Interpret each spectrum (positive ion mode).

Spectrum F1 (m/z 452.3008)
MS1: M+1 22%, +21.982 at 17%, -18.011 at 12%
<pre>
452.301 : 100% C25H42NO6+ (precursor)
434.297 : 5%
324.215 : 5%
93.070 : 5% C7H9+
278.211 : 4% C17H28NO2+ (loss of C8H14O4)
83.086 : 3% C6H11+
111.081 : 3% C7H11O+
406.294 : 3%
55.054 : 2% C4H7+
67.055 : 2% C5H7+
388.282 : 2%
81.070 : 2% C6H9+
443.264 : 2%
433.720 : 2%
</pre>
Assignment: The ion is C25H42NO6+. tR 10.3 min. Energy setting: 32.

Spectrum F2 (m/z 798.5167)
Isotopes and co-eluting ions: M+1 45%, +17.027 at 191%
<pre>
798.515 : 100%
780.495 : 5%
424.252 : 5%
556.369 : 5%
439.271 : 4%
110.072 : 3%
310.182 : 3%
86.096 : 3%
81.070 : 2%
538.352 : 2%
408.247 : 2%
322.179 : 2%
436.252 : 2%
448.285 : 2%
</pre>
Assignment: Low-mass fragments fit 110.072 C5H8N3+, 86.096 C5H12N+, 81.070 C6H9+. Commonly read as 110.072 (histidine immonium), 86.096 (leucine or isoleucine immonium), though other structures fit. tR 11.1 min. Energy setting: 32.

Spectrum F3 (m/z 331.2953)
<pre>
212.201 : 100% C13H26NO+ (loss of C5H13NO2)
331.294 : 13% C18H39N2O3+ (precursor)
155.143 : 5% C10H19O+ (loss of C8H20N2O2)
120.102 : 3%
</pre>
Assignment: Tentatively CCCCCCCCCC(=O)NCCC[N+](C)(C)CC(O)CO (C18H39N2O3, [M]+). Class: Fatty Acyls. The spectrum may be mixed. tR 10.7 min. Energy setting: 32.
Chance of each structure for C18H39N2O3 [M]+: CCCCCCCCCC(=O)NCCC[N+](C)(C)CC(O)CO: 50%; other: 50%

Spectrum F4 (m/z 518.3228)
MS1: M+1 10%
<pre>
518.322 : 100% C28H44N3O6+ (precursor)
110.072 : 34% C5H8N3+
472.318 : 19% C27H42N3O4+ (loss of CH2O2)
156.077 : 14% C6H10N3O2+
500.303 : 5%
95.061 : 4% C5H7N2+
84.081 : 4% C5H10N+
454.307 : 3% C27H40N3O3+ (loss of CH2O2 + H2O)
509.781 : 2%
112.087 : 2% C5H10N3+
86.096 : 2% C5H12N+
81.070 : 2% C6H9+
72.082 : 2%
84.044 : 2% C4H6NO+
</pre>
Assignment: Ion formula probably C28H44N3O6+. tR 10.7 min. Energy setting: 32.

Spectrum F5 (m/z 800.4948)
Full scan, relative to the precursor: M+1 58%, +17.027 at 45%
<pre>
782.483 : 100% C45H68NO10+ (loss of H2O)
800.496 : 80% C45H70NO11+ (precursor)
666.396 : 21% C36H58O11+•
528.333 : 20% C31H46NO6+
450.287 : 20% C25H40NO6+
81.070 : 17% C6H9+
412.251 : 16%
438.263 : 9%
764.476 : 8% C45H66NO9+ (loss of 2 H2O)
99.080 : 8% C6H11O+
538.319 : 8% C32H44NO6+
72.081 : 6% C4H10N+
334.202 : 6% C19H28NO4+
208.132 : 5%
</pre>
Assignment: Ion formula probably C45H70NO11+. tR 10.9 min. Energy setting: 32.

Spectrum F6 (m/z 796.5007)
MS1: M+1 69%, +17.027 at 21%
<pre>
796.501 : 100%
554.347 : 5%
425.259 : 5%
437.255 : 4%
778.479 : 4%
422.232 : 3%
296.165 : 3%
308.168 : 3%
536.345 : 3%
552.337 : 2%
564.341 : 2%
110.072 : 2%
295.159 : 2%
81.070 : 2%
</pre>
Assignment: Low-mass fragments fit 81.070 C6H9+. tR 11.2 min. Energy setting: 32.

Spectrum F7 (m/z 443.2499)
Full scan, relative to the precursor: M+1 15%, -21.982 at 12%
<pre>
86.096 : 100% C5H12N+
312.156 : 38% C14H22N3O5+ (loss of C6H13NO2)
284.160 : 35% C13H22N3O4+ (loss of C7H13NO3)
267.134 : 34% C13H19N2O4+ (loss of C7H16N2O3)
154.050 : 33% C7H8NO3+
399.215 : 30%
249.123 : 29% C13H17N2O3+ (loss of C7H18N2O4)
132.102 : 21% C6H14NO2+
199.069 : 19%
425.211 : 19%
112.112 : 18% C7H14N+
240.171 : 18% C12H22N3O2+
171.077 : 18% C7H11N2O3+
84.081 : 17% C5H10N+
</pre>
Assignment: Ion formula probably C20H35N4O7+. tR 10.3 min. Energy setting: 32.

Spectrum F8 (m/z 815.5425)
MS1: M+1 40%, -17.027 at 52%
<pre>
797.519 : 100%
130.087 : 65% C6H12NO2+
84.081 : 60% C5H10N+
779.511 : 15%
81.070 : 12% C6H9+
465.305 : 10% C23H45O9+
464.296 : 8%
86.097 : 8% C5H12N+
681.428 : 8%
69.070 : 6% C5H9+
479.308 : 6%
348.218 : 5% C20H30NO4+
543.356 : 5%
462.284 : 5% C26H40NO6+
</pre>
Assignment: Ion formula probably C46H75N2O10+. tR 11.1 min. Energy setting: 32.

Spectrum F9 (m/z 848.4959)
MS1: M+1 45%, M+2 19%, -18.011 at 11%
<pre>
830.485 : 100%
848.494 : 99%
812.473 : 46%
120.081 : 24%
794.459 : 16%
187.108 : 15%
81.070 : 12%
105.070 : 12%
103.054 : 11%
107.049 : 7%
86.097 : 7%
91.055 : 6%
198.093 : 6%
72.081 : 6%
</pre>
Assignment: Mass differences fit H2O to 830.485, 2 H2O to 812.473. Low-mass fragments fit 120.081 C8H10N+, 107.049 C7H7O+, 105.070 C8H9+, 103.054 C8H7+, 91.055 C7H7+, 86.097 C5H12N+, 81.070 C6H9+, 72.081 C4H10N+. Commonly read as 120.081 (phenylalanine immonium), though other structures fit. tR 10.7 min. Energy setting: 32.

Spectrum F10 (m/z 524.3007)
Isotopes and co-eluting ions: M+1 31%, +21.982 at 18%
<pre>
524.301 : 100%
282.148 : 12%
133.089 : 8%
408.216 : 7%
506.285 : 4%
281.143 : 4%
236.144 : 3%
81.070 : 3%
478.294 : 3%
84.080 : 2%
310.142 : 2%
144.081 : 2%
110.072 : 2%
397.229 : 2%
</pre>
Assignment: Mass differences fit CH2O2 to 478.294. Low-mass fragments fit 144.081 C10H10N+, 84.080 C5H10N+, 81.070 C6H9+. Commonly read as 84.080 (lysine or pipecolate immonium), though other structures fit. tR 10.7 min. Energy setting: 32.

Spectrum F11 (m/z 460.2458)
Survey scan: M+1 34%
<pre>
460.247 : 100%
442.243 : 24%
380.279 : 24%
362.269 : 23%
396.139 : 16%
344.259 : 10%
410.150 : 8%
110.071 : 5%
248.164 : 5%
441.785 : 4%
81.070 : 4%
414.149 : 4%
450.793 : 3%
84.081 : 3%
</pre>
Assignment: Mass differences fit HPO3 to 380.279, H3PO4 to 362.269. Low-mass fragments fit 110.071 C5H8N3+, 84.081 C5H10N+, 81.070 C6H9+. Commonly read as 110.071 (histidine immonium), though other structures fit. tR 10.4 min. Energy setting: 32.

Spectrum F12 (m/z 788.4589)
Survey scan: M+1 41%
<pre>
770.447 : 100% C43H64NO11+ (loss of H2O)
752.438 : 39% C43H62NO10+ (loss of 2 H2O)
788.463 : 26% C43H66NO12+ (precursor)
734.438 : 15%
81.070 : 13% C6H9+
438.249 : 11% C23H36NO7+
95.086 : 10% C7H11+
110.072 : 10%
166.051 : 6% C8H8NO3+
716.404 : 6%
85.065 : 6% C5H9O+
67.054 : 6% C5H7+
99.081 : 5% C6H11O+
182.047 : 5%
</pre>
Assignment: Ion formula probably C43H66NO12+. tR 10.6 min. Energy setting: 32.
Chance of each structure for C43H65NO12 [M+H]+: C=CCC1C=C(C)CC(C)CC(OC)C2OC(O)(C(=O)C(=O)N3CCCCC3C(=O)OC(C(C)=CC3CCC(O)C(=O)C3)C(C)C(O)CC1=O)C(C)CC2OC: 18%; CCC1C=C(C)CC(C)CC(C=O)C2OC(O)(C(=O)C(=O)N3CCCCC3C(=O)OC(C(C)=CC3CCC(O)C(OC)C3)C(C)C(O)CC1=O)C(C)CC2C=O: 4%; other: 78%

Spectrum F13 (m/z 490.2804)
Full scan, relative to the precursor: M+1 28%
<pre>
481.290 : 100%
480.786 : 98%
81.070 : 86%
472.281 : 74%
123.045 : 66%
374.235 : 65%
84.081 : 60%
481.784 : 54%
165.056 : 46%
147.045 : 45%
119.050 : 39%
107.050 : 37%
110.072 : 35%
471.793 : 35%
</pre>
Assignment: Low-mass fragments fit 123.045 C7H7O2+, 110.072 C5H8N3+, 84.081 C5H10N+, 81.070 C6H9+. Commonly read as 110.072 (histidine immonium), 84.081 (lysine or pipecolate immonium), though other structures fit. tR 11.2 min. Energy setting: 32.

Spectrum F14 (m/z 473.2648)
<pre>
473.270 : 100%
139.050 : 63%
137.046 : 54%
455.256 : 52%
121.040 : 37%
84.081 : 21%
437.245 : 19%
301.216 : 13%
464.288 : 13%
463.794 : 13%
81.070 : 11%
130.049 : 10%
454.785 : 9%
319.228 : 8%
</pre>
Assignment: Mass differences fit 2 H2O to 437.245. Low-mass fragments fit 139.050 C6H7N2O2+, 137.046 C5H5N4O+, 130.049 C5H8NO3+, 84.081 C5H10N+, 81.070 C6H9+. Commonly read as 84.081 (lysine or pipecolate immonium), though other structures fit. The spectrum may be mixed. tR 10.9 min. Energy setting: 32.

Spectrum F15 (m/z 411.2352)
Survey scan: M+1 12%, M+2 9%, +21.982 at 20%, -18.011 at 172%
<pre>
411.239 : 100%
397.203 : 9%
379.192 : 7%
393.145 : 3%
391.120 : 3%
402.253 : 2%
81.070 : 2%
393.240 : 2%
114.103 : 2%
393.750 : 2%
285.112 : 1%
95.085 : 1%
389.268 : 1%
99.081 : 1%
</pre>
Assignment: Low-mass fragments fit 114.103 C5H12N3+, 99.081 C6H11O+, 95.085 C7H11+, 81.070 C6H9+. tR 10.6 min. Energy setting: 32.

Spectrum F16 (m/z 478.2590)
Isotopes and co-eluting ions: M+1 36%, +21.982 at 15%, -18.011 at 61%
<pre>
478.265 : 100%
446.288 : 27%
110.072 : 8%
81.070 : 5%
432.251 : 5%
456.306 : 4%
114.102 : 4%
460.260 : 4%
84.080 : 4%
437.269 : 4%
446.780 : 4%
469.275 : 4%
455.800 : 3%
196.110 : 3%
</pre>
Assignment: Low-mass fragments fit 114.102 C5H12N3+, 110.072 C5H8N3+, 84.080 C5H10N+, 81.070 C6H9+. Commonly read as 110.072 (histidine immonium), 84.080 (lysine or pipecolate immonium), though other structures fit. tR 10.4 min. Energy setting: 32.

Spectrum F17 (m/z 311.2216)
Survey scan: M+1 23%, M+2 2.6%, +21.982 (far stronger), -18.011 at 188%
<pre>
275.200 : 100%
293.213 : 46%
109.101 : 31% C8H13+
67.055 : 28% C5H7+
159.118 : 27% C12H15+ (loss of C6H16O4)
131.086 : 24% C10H11+ (loss of C8H20O4)
177.128 : 23% C12H17O+ (loss of C6H14O3)
257.191 : 23% C18H25O+ (loss of 3 H2O)
133.102 : 22% C10H13+ (loss of C8H18O4)
147.117 : 21% C11H15+ (loss of C7H16O4)
296.919 : 20%
93.070 : 17% C7H9+
119.085 : 17% C9H11+ (loss of C9H20O4)
231.176 : 15%
</pre>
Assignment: The ion is C18H31O4+. tR 10.7 min. Energy setting: 32.

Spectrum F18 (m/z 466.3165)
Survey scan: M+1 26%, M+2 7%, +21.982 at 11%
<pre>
448.301 : 100%
420.280 : 88%
456.808 : 64%
336.256 : 54%
187.111 : 40% C13H15O+
159.117 : 39% C12H15+
447.802 : 38%
402.298 : 34%
99.081 : 34% C6H11O+
71.086 : 30% C5H11+
301.217 : 30% C20H29O2+ (loss of C6H15NO4)
205.121 : 29%
457.309 : 29%
169.101 : 28% C13H13+
</pre>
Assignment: Ion formula probably C26H44NO6+. tR 10.7 min. Energy setting: 32.

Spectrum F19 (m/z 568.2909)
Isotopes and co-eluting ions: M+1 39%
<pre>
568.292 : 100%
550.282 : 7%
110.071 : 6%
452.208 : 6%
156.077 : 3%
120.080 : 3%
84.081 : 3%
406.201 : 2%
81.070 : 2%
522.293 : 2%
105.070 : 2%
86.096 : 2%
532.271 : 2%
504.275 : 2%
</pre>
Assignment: Mass differences fit H2O to 550.282, 2 H2O to 532.271, CH2O2 + H2O to 504.275. Low-mass fragments fit 156.077 C6H10N3O2+, 120.080 C8H10N+, 110.071 C5H8N3+, 105.070 C8H9+, 86.096 C5H12N+, 84.081 C5H10N+, 81.070 C6H9+. Commonly read as 120.080 (phenylalanine immonium), 110.071 (histidine immonium), 86.096 (leucine or isoleucine immonium), though other structures fit. tR 10.3 min. Energy setting: 32.

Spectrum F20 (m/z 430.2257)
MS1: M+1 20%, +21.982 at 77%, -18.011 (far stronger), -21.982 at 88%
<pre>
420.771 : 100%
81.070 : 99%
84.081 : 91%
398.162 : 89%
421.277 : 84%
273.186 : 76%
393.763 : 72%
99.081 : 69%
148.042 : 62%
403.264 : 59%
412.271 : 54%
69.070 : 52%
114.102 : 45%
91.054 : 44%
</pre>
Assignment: Ion formula probably C21H36NO6S+. Another ion of the same compound would help confirm this. tR 10.8 min. Energy setting: 32.

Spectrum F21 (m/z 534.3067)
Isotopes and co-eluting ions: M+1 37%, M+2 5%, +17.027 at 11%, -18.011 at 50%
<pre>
534.307 : 100% C29H44NO8+ (precursor)
516.296 : 7% C29H42NO7+ (loss of H2O)
488.301 : 3% C28H42NO6+ (loss of CH2O2)
470.291 : 2% C28H40NO5+ (loss of CH2O2 + H2O)
257.141 : 1% C16H19NO2+•
81.070 : 1% C6H9+
175.063 : 1% C10H9NO2+•
187.064 : 1% C11H9NO2+•
498.285 : 1% C29H40NO6+ (loss of 2 H2O)
326.213 : 1% C21H28NO2+
452.282 : 1%
189.080 : 1% C11H11NO2+•
188.071 : 1% C11H10NO2+
86.097 : 1% C5H12N+
</pre>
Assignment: Ion formula probably C29H44NO8+. tR 10.7 min. Energy setting: 32.

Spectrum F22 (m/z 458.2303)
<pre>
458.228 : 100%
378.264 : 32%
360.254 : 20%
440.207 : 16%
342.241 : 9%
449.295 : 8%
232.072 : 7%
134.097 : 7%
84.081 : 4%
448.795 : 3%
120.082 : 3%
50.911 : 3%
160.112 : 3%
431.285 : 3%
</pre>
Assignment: Mass differences fit HPO3 to 378.264, H3PO4 to 360.254. Low-mass fragments fit 160.112 C11H14N+, 134.097 C9H12N+, 84.081 C5H10N+. The spectrum may be mixed. tR 10.2 min. Energy setting: 32.

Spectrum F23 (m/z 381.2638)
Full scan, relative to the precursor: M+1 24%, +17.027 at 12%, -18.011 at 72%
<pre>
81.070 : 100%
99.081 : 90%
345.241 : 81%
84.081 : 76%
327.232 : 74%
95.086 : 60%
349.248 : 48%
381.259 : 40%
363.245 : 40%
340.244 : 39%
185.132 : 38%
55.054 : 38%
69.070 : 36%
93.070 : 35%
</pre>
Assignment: Mass differences fit 3 H2O to 327.232. Low-mass fragments fit 99.081 C6H11O+, 95.086 C7H11+, 93.070 C7H9+, 84.081 C5H10N+, 81.070 C6H9+, 69.070 C5H9+, 55.054 C4H7+. Commonly read as 84.081 (lysine or pipecolate immonium), though other structures fit. tR 11.1 min. Energy setting: 32.

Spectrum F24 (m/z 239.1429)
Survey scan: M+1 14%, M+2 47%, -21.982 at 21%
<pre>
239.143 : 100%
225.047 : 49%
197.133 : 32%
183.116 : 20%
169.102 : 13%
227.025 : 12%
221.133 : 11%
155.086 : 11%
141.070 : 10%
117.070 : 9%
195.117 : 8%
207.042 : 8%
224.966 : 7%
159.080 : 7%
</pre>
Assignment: Ion formula probably C17H19O+. tR 10.7 min. Energy setting: 32.

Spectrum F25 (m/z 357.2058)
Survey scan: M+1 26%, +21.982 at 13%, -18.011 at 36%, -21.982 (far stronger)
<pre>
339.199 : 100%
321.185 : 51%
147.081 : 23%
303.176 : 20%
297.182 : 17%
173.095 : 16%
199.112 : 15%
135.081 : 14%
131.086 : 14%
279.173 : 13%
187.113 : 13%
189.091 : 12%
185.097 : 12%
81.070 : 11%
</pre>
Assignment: Mass differences fit 2 H2O to 321.185. Low-mass fragments fit 135.081 C9H11O+, 131.086 C10H11+, 81.070 C6H9+. tR 10.7 min. Energy setting: 32.

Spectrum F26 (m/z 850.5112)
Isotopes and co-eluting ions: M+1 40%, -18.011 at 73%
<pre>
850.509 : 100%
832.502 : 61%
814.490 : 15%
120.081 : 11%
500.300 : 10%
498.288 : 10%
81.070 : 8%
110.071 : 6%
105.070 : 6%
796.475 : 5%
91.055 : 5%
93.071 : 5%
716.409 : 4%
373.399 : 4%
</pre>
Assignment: Mass differences fit H2O to 832.502, 2 H2O to 814.490. Low-mass fragments fit 120.081 C8H10N+, 110.071 C5H8N3+, 105.070 C8H9+, 93.071 C7H9+, 91.055 C7H7+, 81.070 C6H9+. Commonly read as 120.081 (phenylalanine immonium), though other structures fit. tR 11.1 min. Energy setting: 32.

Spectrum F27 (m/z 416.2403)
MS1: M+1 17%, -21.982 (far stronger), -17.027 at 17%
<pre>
416.240 : 100% C22H35NNaO5+ (precursor)
372.252 : 20% C21H35NNaO3+ (loss of CO2)
354.243 : 6%
81.070 : 5% C6H9+
84.081 : 5% C5H10N+
99.081 : 3% C6H11O+
357.247 : 2%
398.241 : 2%
95.086 : 2% C7H11+
348.240 : 2%
55.054 : 2% C4H7+
380.245 : 2%
330.109 : 2%
388.741 : 2%
</pre>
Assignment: Ion formula probably C22H35NNaO5+. A better scan would help confirm this. tR 10.4 min. Energy setting: 32.

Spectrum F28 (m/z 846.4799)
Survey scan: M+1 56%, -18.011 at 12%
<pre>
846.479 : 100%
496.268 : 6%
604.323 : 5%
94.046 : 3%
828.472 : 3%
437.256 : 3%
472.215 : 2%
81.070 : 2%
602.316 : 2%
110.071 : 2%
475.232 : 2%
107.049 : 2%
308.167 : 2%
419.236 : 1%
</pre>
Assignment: Mass differences fit H2O to 828.472. Low-mass fragments fit 110.071 C5H8N3+, 107.049 C7H7O+, 81.070 C6H9+. Commonly read as 110.071 (histidine immonium), though other structures fit. tR 10.5 min. Energy setting: 32.

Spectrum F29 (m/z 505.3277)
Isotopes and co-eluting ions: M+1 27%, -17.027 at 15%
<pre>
505.331 : 100% C28H45N2O6+ (precursor)
487.319 : 27% C28H43N2O5+ (loss of H2O)
110.072 : 11%
84.081 : 10% C5H10N+
279.210 : 8%
191.108 : 7%
169.135 : 6%
234.188 : 6%
495.806 : 6%
173.097 : 5% C12H13O+
442.297 : 4% C27H40NO4+ (loss of CH5NO2)
165.056 : 4%
486.784 : 4%
156.079 : 4%
</pre>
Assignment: Ion formula probably C28H45N2O6+. Another ion of the same compound would help confirm this. tR 10.7 min. Energy setting: 32.

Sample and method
Source: Homo sapiens
Instrument: Thermo Q Exactive HF-X Orbitrap
Sample metadata: birth outcome: Not-live birth; clinical group: low semen quality; material: seminal plasma; chromatography: Reversed phase; Acquity UPLC HSS T3 C18 (100 x 2.1mm, 1.8um); seminal quality: LSQ
Title: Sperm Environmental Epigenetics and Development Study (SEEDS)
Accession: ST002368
